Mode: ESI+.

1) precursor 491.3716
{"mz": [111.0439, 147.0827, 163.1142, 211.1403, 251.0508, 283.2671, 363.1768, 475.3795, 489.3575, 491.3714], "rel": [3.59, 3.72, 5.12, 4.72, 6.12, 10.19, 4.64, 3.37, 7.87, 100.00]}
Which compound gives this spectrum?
Tentative composition C30H51O5+. tR 8.2 min.

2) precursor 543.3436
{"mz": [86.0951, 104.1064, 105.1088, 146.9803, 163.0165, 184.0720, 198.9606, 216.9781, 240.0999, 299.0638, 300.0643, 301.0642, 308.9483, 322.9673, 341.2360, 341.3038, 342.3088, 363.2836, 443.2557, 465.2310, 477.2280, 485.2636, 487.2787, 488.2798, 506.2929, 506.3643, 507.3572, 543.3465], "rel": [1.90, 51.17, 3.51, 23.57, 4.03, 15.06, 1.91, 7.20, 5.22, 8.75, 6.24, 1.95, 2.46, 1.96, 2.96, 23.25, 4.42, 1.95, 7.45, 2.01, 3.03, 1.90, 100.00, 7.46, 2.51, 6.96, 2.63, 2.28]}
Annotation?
Losses from the precursor: C4H8 to 487.2787. Low-mass fragments fit 104.1064 C5H14NO+. Tentative formulas, best first: C31H47N2O6+ (65% of fragment height). tR 7.3 min.

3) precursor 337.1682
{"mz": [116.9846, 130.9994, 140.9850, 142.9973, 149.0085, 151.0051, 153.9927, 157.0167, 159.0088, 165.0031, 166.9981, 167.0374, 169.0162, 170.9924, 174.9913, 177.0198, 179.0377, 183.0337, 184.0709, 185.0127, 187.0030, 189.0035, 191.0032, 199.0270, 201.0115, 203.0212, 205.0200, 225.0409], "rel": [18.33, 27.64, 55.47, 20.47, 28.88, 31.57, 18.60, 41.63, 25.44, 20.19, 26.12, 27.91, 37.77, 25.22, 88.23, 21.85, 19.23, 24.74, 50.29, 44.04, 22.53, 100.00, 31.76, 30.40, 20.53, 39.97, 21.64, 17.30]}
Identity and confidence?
Likely metal adduct ion. This scan alone may not settle the call. tR 7.9 min.

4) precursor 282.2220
{"mz": [106.0652, 109.1004, 134.0966, 135.0982, 147.1115, 170.0960, 171.0938, 185.0042, 188.0509, 201.0777, 210.1266, 211.1338, 212.1371, 212.9820, 246.9148, 257.1298, 282.2218], "rel": [10.49, 2.18, 100.00, 15.06, 2.05, 4.23, 3.68, 2.10, 2.05, 3.08, 17.50, 17.22, 6.15, 2.16, 4.13, 2.02, 90.19], "annotation": ["C7H8N+", "", "C9H12N+", "", "", "C12H12N+", "", "", "", "", "C15H16N+ (C5H12 lost)", "C15H17N+•", "", "", "", "", "C20H28N+ (precursor)"]}
Identity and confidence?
[M+H]+ of C20H27N; best candidate, uncertain: N-phenyl-4-(2,4,4-trimethylpentan-2-yl)aniline, CC(C)(C)CC(C)(C)c1ccc(Nc2ccccc2)cc1. Likely class: Benzene and substituted derivatives. tR 8.1 min.
Possible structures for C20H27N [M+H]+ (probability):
- 0.56 N-phenyl-4-(2,4,4-trimethylpentan-2-yl)aniline, CC(C)(C)CC(C)(C)c1ccc(Nc2ccccc2)cc1
- 0.10 DBDPA, CC(C)(C)c1ccc(Nc2ccc(C(C)(C)C)cc2)cc1
- 0.06 4-(2-methylheptan-2-yl)-N-phenylaniline, CCCCCC(C)(C)c1ccc(Nc2ccccc2)cc1
- 0.28 something else

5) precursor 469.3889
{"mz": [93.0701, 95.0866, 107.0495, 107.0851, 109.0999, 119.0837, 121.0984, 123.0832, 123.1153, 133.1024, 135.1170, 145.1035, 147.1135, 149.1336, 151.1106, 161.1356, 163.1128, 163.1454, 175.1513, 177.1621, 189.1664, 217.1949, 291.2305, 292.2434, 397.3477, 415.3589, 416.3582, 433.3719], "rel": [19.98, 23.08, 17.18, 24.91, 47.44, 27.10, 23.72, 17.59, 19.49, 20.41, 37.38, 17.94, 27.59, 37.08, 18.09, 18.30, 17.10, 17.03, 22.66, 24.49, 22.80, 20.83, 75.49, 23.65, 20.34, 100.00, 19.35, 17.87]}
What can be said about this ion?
Tentative composition C28H53O5+. This scan alone may not settle the call. tR 8.3 min.

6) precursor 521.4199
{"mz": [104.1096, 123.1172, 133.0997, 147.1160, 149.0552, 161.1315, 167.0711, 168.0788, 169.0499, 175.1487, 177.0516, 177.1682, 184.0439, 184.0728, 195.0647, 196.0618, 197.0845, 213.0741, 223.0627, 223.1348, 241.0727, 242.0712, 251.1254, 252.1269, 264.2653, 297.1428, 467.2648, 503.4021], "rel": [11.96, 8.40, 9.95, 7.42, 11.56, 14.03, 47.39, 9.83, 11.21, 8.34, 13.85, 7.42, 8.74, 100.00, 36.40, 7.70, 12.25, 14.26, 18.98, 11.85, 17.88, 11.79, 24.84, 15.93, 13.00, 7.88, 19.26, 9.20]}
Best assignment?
Low-mass fragments fit 161.1315 C12H17+, 147.1160 C11H15+, 123.1172 C9H15+. tR 8.3 min.

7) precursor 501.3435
{"mz": [121.0632, 123.0785, 141.0550, 149.0604, 151.0758, 152.0775, 167.0704, 168.0742, 169.0498, 169.0870, 170.0518, 177.0539, 179.0351, 179.0700, 185.0801, 195.0647, 196.0694, 197.0806, 213.0771, 214.0760, 221.0453, 223.0612, 223.1337, 224.0665, 241.0703, 251.1299, 297.1346, 499.3055], "rel": [5.83, 7.20, 9.88, 28.96, 30.22, 4.60, 29.30, 10.75, 41.41, 13.93, 6.38, 10.92, 4.90, 12.12, 4.40, 100.00, 11.36, 25.44, 38.75, 7.06, 7.22, 52.34, 5.86, 4.78, 42.72, 12.56, 7.11, 16.31], "annotation": ["C8H9O+", "", "C7H9O3+", "", "C9H11O2+", "", "C9H11O3+", "", "C8H9O4+", "", "", "C10H9O3+", "", "C10H11O3+", "C9H13O4+", "C10H11O4+", "", "C10H13O4+", "", "", "", "", "", "", "C11H13O6+", "", "", ""]}
Identity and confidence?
Tentative composition C27H49O8+. This ion alone may not settle the call. tR 8.3 min.

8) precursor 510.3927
{"mz": [86.0980, 89.0626, 104.1061, 105.1085, 124.9999, 126.0030, 145.1004, 181.0275, 184.0728, 185.0793, 186.0778, 189.1646, 193.1176, 240.0950, 277.0194, 295.2097, 339.2529, 453.2223, 507.3319, 507.3593, 508.3769, 510.3933], "rel": [8.51, 1.99, 65.67, 3.71, 20.51, 3.54, 3.96, 5.85, 100.00, 7.03, 2.44, 2.14, 2.19, 3.00, 2.07, 2.21, 4.43, 1.97, 2.07, 3.71, 14.88, 28.98], "annotation": ["", "", "C5H14NO+", "", "C2H6O4P+", "", "", "", "C5H15NO4P+", "", "", "", "", "", "", "", "", "", "", "", "", "C26H57NO6P+ (precursor)"]}
Which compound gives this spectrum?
Probably LPC O-18:0, C26H56NO6P, as [M+H]+. tR 7.5 min.

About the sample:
Organism: Homo sapiens
Mass spectrometer: maXis
Study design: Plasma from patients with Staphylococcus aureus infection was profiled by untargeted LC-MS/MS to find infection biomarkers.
Sample metadata: material: plasma
Study: S aureus infection biomarkers
Keywords: GNPS, Metabolomics, plasma, human
